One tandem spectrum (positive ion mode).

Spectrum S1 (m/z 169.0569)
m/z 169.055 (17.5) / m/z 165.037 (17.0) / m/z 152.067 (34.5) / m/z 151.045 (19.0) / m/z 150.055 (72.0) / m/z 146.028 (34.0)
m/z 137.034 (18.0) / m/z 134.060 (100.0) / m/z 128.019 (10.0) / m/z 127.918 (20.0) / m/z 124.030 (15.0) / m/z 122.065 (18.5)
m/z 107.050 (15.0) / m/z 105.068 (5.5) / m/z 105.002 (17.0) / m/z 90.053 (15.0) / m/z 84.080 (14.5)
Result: Neutral losses: H2O to 151.045. Composition C5H10N2NaO3+; not identified further. This ion alone may not settle the call. Much of the strong signal is not assigned to this ion. RT 0.3 min.

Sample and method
Organism: Mus musculus
MS platform: maXis
Sample: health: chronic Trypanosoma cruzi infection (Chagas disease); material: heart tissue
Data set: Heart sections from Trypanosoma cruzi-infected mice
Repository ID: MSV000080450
